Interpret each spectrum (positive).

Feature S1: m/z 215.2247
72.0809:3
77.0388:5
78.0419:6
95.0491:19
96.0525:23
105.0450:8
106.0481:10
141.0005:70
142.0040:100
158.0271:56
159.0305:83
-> No formula scored well. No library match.

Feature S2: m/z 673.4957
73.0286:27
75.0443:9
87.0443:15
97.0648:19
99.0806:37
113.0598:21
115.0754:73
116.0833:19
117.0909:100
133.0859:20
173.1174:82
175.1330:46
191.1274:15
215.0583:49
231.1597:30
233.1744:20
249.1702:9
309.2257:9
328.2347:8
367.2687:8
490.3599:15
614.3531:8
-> Small ions: 173.1174 C9H17O3+, 133.0859 C6H13O3+, 117.0909 C6H13O2+, 115.0754 C6H11O2+, 113.0598 C6H9O2+, 99.0806 C6H11O+, 97.0648 C6H9O+, 87.0443 C4H7O2+, 75.0443 C3H7O2+, 73.0286 C3H5O2+. Commonly read as 133.0859 (polyethylene glycol unit), though other structures fit. No formula scored well. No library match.

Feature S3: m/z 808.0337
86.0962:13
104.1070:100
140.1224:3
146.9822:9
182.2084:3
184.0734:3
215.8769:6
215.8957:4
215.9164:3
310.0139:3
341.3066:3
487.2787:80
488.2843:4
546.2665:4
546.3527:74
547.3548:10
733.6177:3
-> Small ions: 104.1070 C5H14NO+, 86.0962 C5H12N+. Commonly read as 104.1070 (choline), though other structures fit. No formula scored well. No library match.

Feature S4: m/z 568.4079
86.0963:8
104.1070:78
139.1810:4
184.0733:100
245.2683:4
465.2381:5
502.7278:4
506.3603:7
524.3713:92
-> Small ions: 104.1070 C5H14NO+, 86.0963 C5H12N+. Commonly read as 104.1070 (choline), though other structures fit. No formula scored well. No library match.

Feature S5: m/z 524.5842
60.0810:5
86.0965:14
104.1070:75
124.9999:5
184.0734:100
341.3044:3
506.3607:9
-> Small ions: 104.1070 C5H14NO+, 86.0965 C5H12N+. Commonly read as 104.1070 (choline), though other structures fit. No formula scored well. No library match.

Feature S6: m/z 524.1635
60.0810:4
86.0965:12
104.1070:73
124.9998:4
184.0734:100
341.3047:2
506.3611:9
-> Small ions: 104.1070 C5H14NO+, 86.0965 C5H12N+. Commonly read as 104.1070 (choline), though other structures fit. Ranked ion formulas (unconfirmed): C19H31N3O12P+ (86% of fragment height). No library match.

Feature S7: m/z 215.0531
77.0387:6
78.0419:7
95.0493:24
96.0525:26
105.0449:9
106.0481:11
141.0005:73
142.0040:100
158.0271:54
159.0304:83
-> Small ions: 105.0449 C6H5N2+, 77.0387 C6H5+. No formula scored well. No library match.

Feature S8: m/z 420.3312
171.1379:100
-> [M+NH4]+ of C22H42O6; best candidate, uncertain: Triethylene glycol bis(2-ethylhexanoate), CCCCC(CC)C(=O)OCCOCCOCCOC(=O)C(CC)CCCC.
Peaks:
171.1379 = C10H19O2+
Structure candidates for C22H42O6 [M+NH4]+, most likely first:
Triethylene glycol bis(2-ethylhexanoate), CCCCC(CC)C(=O)OCCOCCOCCOC(=O)C(CC)CCCC 60%
not listed 40%

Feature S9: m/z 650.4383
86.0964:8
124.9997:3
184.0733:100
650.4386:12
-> Tentatively the lipid PC 25:1;O (C33H65NO9P, [M]+).
Peaks:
86.0964 = C5H12N+
184.0733 = C5H15NO4P+
650.4386 = C33H65NO9P+ precursor

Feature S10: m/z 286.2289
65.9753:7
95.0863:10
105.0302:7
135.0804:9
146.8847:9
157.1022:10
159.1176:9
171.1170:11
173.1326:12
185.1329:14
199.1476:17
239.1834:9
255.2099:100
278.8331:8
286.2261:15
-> Small ions: 173.1326 C13H17+, 171.1170 C13H15+. No formula scored well. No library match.

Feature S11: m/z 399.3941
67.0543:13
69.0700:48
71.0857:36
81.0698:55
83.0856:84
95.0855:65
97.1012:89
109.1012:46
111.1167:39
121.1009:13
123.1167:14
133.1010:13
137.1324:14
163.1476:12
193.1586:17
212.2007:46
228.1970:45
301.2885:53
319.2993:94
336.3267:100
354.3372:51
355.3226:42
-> Precursor loses C2H7N to 354.3372. Small ions: 137.1324 C10H17+, 133.1010 C10H13+, 123.1167 C9H15+, 121.1009 C9H13+, 111.1167 C8H15+, 109.1012 C8H13+, 97.1012 C7H13+, 95.0855 C7H11+, 83.0856 C6H11+, 81.0698 C6H9+, 71.0857 C5H11+, 69.0700 C5H9+, 67.0543 C5H7+. Ranked ion formulas (unconfirmed): C24H51N2O2+ (77% of fragment height). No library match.

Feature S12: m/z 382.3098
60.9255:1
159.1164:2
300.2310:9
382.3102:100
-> Tentative composition C26H40NO+.

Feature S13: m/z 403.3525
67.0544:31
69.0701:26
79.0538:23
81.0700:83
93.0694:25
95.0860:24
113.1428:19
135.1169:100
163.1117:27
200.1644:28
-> Ranked ion formulas (unconfirmed): C22H47N2O4+ (76% of fragment height). If C22H47N2O4+: peaks explained: 200.1644 C11H22NO2+, 163.1117 C11H15O+, 135.1169 C10H15+, 95.0860 C7H11+, 93.0694 C7H9+, 81.0700 C6H9+, 79.0538 C6H7+, 69.0701 C5H9+, 67.0544 C5H7+. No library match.

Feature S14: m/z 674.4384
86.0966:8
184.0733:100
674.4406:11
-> Tentative composition C35H65NO9P+. Likely class: Glycerophospholipids.
Peaks:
86.0966 = C5H12N+
184.0733 = C5H15NO4P+
674.4406 = C35H65NO9P+ precursor

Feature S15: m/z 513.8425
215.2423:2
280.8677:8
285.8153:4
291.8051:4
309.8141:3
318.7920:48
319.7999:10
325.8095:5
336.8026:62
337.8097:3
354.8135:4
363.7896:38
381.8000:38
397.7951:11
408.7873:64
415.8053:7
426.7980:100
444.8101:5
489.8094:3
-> Likely inorganic or metal-containing ion.

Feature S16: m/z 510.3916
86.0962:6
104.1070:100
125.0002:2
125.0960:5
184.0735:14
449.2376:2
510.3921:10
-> Likely the lipid LPC O-18:0 (C26H56NO6P, [M+H]+).
Peaks:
86.0962 = C5H12N+
104.1070 = C5H14NO+
125.0960 = C8H13O+
184.0735 = C5H15NO4P+
510.3921 = C26H57NO6P+ precursor

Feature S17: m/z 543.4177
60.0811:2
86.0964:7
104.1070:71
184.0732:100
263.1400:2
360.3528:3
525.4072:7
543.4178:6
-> Ranked ion formulas (unconfirmed): C30H59N2O4S+ (86% of fragment height). The first would be C30H58N2O4S as [M+H]+. If C30H59N2O4S+: main product ions: 525.4072 C30H57N2O3S+, 104.1070 C5H14NO+, 86.0964 C5H12N+. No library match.

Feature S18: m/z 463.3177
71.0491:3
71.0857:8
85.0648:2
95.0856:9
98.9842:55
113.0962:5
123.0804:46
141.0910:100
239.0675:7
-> Tentative composition C24H48O6P+.
Peaks:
71.0857 = C5H11+
95.0856 = C7H11+
98.9842 = H4O4P+
113.0962 = C7H13O+
123.0804 = C8H11O+
141.0910 = C8H13O2+
239.0675 = C8H16O6P+
Structure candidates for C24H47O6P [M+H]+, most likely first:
(2-ethyl-5,6-dioxohexyl) bis(2-ethylhexyl) phosphate, CCCCC(CC)COP(=O)(OCC(CC)CCCC)OCC(CC)CCC(=O)C=O 22%
not listed 78%

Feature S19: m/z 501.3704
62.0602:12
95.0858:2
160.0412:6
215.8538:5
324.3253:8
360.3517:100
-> Precursor loses C2H8NO4P to 360.3517. Small ions: 62.0602 C2H8NO+. No formula scored well. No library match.

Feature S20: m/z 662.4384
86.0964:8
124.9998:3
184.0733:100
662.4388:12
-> Likely the lipid PS O-28:2 (C34H64NO9P, [M+H]+).
Peaks:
86.0964 = C5H12N+
184.0733 = C5H15NO4P+
662.4388 = C34H65NO9P+ precursor

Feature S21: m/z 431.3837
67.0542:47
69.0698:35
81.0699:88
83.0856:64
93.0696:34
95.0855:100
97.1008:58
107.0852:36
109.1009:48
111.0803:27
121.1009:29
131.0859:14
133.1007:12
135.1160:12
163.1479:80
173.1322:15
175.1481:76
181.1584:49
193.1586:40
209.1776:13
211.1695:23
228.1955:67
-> Ranked ion formulas (unconfirmed): C24H51N2O4+ (100% of fragment height). If C24H51N2O4+: fragment formulas: 228.1955 C13H26NO2+, 211.1695 C13H23O2+, 193.1586 C13H21O+, 181.1584 C12H21O+, 175.1481 C13H19+, 173.1322 C13H17+, 163.1479 C12H19+, 135.1160 C10H15+, 133.1007 C10H13+, 131.0859 C10H11+, 121.1009 C9H13+, 111.0803 C7H11O+, 109.1009 C8H13+, 107.0852 C8H11+, 97.1008 C7H13+, 95.0855 C7H11+, 93.0696 C7H9+, 83.0856 C6H11+, 81.0699 C6H9+, 69.0698 C5H9+, 67.0542 C5H7+. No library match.

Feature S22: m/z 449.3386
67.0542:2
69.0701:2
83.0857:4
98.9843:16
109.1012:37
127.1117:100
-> Tentative composition C24H50O5P+.
Peaks:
83.0857 = C6H11+
98.9843 = H4O4P+
109.1012 = C8H13+
127.1117 = C8H15O+
